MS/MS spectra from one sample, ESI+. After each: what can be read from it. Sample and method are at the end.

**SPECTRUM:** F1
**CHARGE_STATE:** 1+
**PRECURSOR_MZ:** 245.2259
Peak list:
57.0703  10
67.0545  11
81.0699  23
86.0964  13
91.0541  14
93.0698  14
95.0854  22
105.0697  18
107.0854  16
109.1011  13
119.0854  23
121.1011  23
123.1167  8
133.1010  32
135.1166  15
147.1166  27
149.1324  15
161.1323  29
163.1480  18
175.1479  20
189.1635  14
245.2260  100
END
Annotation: Losses from the precursor: C4H8 to 189.1635. Fragments with one fitting formula: 163.1480 C12H19+, 161.1323 C12H17+, 149.1324 C11H17+, 147.1166 C11H15+, 135.1166 C10H15+, 123.1167 C9H15+, 121.1011 C9H13+, 119.0854 C9H11+, 109.1011 C8H13+, 107.0854 C8H11+, 105.0697 C8H9+, 95.0854 C7H11+, 93.0698 C7H9+, 91.0541 C7H7+, 81.0699 C6H9+, 67.0545 C5H7+, 57.0703 C4H9+. Commonly read as 91.0541 (benzyl or tropylium), though other structures fit. Formula: undetermined. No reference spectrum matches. RT = 7.7 min

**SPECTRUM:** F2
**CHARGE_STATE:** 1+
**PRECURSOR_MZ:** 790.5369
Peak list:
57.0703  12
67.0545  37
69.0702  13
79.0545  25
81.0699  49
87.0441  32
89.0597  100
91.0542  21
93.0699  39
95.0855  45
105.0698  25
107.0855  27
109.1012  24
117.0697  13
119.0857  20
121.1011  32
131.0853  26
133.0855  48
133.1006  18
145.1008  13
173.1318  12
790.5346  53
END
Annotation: Ion formula probably C45H77NO8P+. Confidence 0.71. RT = 8.0 min.
Annotated peaks: 57.0703: C4H9+; 67.0545: C5H7+; 69.0702: C5H9+; 79.0545: C6H7+; 81.0699: C6H9+; 87.0441: C4H7O2+; 91.0542: C7H7+; 93.0699: C7H9+; 95.0855: C7H11+; 105.0698: C8H9+; 107.0855: C8H11+; 109.1012: C8H13+; 117.0697: C9H9+; 119.0857: C9H11+; 121.1011: C9H13+; 131.0853: C10H11+; 145.1008: C11H13+; 173.1318: C13H17+; 790.5346: C45H77NO8P+ (precursor)

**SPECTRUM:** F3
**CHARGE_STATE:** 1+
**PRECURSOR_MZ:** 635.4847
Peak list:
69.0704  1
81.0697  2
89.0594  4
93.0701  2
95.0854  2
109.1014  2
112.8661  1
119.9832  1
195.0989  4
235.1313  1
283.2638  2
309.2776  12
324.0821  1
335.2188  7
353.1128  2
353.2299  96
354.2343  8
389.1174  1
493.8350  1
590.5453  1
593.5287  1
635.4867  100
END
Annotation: Ion C36H68NaO7+, likely [M+Na]+ of C36H68O7; structure open. Confidence 0.70. RT = 8.2 min.
Annotated peaks: 195.0989: C9H16NaO3+; 335.2188: C18H32NaO4+; 635.4867: C36H68NaO7+ (precursor)

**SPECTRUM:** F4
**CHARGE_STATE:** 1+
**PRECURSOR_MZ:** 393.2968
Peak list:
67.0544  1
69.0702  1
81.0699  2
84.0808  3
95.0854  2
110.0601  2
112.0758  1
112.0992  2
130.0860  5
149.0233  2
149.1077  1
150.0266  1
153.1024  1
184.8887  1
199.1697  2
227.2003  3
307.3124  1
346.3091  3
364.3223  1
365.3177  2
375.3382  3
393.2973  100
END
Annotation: Fragments with one fitting formula: 153.1024 C8H13N2O+, 112.0758 C6H10NO+, 110.0601 C6H8NO+, 95.0854 C7H11+, 84.0808 C5H10N+, 81.0699 C6H9+, 69.0702 C5H9+, 67.0544 C5H7+. Commonly read as 84.0808 (lysine or pipecolate immonium), though other structures fit. Formula: undetermined. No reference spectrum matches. RT = 8.2 min

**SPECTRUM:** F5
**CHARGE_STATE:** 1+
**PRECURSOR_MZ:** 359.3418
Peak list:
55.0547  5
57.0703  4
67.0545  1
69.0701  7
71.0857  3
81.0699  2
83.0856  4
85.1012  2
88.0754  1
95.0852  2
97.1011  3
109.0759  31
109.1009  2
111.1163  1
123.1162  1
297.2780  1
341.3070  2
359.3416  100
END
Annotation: Ion formula probably C24H43N2+. Confidence 0.88. RT = 8.3 min.
Annotated peaks: 55.0547: C4H7+; 57.0703: C4H9+; 69.0701: C5H9+; 71.0857: C5H11+; 81.0699: C6H9+; 83.0856: C6H11+; 85.1012: C6H13+; 95.0852: C7H11+; 97.1011: C7H13+; 109.0759: C6H9N2+; 109.1009: C8H13+; 359.3416: C24H43N2+ (precursor)

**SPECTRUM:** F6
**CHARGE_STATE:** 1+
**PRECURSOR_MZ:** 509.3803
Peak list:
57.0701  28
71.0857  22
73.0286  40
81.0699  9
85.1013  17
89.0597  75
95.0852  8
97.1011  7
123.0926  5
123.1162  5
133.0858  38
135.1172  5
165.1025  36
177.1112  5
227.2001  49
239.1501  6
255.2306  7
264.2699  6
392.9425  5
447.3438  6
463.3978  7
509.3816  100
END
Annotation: Fragments with one fitting formula: 135.1172 C10H15+, 123.1162 C9H15+, 97.1011 C7H13+, 95.0852 C7H11+, 89.0597 C4H9O2+, 85.1013 C6H13+, 81.0699 C6H9+, 73.0286 C3H5O2+, 71.0857 C5H11+, 57.0701 C4H9+. Commonly read as 89.0597 (polyethylene glycol unit), though other structures fit. Formula: undetermined. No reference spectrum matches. RT = 8.7 min

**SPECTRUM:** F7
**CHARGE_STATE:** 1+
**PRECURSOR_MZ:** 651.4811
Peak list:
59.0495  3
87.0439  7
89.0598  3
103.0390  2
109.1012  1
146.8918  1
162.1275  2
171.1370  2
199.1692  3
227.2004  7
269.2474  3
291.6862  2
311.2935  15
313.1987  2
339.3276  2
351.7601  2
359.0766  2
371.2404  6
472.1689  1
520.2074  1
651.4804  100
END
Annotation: Candidate ion formulas, none certain: C38H67O8+ (score 0.60, explains 70%). Top candidate: [M+H]+ of C38H66O8. If C38H67O8+: fragment formulas: 371.2404 C20H35O6+, 313.1987 C17H29O5+, 311.2935 C20H39O2+, 269.2474 C17H33O2+, 227.2004 C14H27O2+, 199.1692 C12H23O2+, 171.1370 C10H19O2+, 109.1012 C8H13+, 103.0390 C4H7O3+, 87.0439 C4H7O2+, 59.0495 C3H7O+. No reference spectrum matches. RT = 9.0 min

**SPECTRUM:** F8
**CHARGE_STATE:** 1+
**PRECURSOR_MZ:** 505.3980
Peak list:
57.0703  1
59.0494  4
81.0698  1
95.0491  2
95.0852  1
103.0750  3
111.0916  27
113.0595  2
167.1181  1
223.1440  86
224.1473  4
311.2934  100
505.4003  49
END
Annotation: Candidate ion formulas, none certain: C30H53N2O4+ (score 0.89, explains 94%). Top candidate: [M+H]+ of C30H52N2O4. If C30H53N2O4+: assigned ions: 311.2934 C20H39O2+, 223.1440 C12H19N2O2+, 111.0916 C6H11N2+, 59.0494 C3H7O+. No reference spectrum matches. RT = 9.0 min

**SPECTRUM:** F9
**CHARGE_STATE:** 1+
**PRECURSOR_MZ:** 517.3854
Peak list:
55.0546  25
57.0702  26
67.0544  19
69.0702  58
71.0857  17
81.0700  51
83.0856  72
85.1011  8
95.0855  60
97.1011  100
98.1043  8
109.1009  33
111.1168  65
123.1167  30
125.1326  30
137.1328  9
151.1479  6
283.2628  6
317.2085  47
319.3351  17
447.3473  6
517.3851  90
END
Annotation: Fragments with one fitting formula: 151.1479 C11H19+, 137.1328 C10H17+, 125.1326 C9H17+, 123.1167 C9H15+, 111.1168 C8H15+, 109.1009 C8H13+, 97.1011 C7H13+, 95.0855 C7H11+, 85.1011 C6H13+, 83.0856 C6H11+, 81.0700 C6H9+, 71.0857 C5H11+, 69.0702 C5H9+, 67.0544 C5H7+, 57.0702 C4H9+, 55.0546 C4H7+. Candidate ion formulas, none certain: C32H53O5+ (score 0.30, explains 91%). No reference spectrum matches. RT = 9.0 min

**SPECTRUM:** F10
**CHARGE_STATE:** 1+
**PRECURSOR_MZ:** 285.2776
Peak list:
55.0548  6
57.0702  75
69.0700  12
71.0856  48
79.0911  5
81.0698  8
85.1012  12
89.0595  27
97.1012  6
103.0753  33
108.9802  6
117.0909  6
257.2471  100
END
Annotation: A weak lead: FA 16:0 ethyl ester, C18H36O2, [M+H]+. Confidence 0.63. RT = 9.2 min.
Annotated peaks: 55.0548: C4H7+; 57.0702: C4H9+; 69.0700: C5H9+; 71.0856: C5H11+; 81.0698: C6H9+; 85.1012: C6H13+; 97.1012: C7H13+ (loss of C11H24O2); 103.0753: C5H11O2+ (loss of C13H26); 117.0909: C6H13O2+ (loss of C12H24); 257.2471: C16H33O2+ (loss of C2H4)

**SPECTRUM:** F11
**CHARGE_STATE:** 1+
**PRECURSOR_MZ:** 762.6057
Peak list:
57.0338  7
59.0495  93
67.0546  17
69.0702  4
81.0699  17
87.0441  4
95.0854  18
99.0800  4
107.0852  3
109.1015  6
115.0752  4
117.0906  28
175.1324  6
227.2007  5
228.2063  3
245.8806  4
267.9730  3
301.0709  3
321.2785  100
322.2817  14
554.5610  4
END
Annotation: Fragments with one fitting formula: 109.1015 C8H13+, 95.0854 C7H11+, 81.0699 C6H9+, 67.0546 C5H7+, 59.0495 C3H7O+, 57.0338 C3H5O+. Formula: undetermined. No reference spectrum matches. RT = 9.3 min

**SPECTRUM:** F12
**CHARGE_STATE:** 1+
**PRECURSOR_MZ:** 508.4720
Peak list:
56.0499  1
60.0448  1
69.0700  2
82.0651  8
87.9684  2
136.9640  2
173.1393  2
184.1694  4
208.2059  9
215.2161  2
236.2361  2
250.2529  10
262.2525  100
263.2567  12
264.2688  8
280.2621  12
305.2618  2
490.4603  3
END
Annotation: A weak lead: Cer 32:2;O2, C32H61NO3, [M+H]+. Confidence 0.60. RT = 9.3 min.
Annotated peaks: 82.0651: C5H8N+; 208.2059: C14H26N+; 250.2529: C17H32N+; 262.2525: C18H32N+; 264.2688: C18H34N+; 280.2621: C18H34NO+

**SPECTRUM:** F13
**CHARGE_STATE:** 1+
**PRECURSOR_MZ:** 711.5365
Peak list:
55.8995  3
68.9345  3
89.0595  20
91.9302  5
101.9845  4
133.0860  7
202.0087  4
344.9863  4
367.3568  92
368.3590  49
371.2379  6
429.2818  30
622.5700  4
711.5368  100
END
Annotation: Fragments with one fitting formula: 89.0595 C4H9O2+. Commonly read as 89.0595 (polyethylene glycol unit), though other structures fit. Formula: undetermined. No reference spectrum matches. RT = 9.5 min

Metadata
Source: Homo sapiens
Mass spectrometer: Q Exactive
Study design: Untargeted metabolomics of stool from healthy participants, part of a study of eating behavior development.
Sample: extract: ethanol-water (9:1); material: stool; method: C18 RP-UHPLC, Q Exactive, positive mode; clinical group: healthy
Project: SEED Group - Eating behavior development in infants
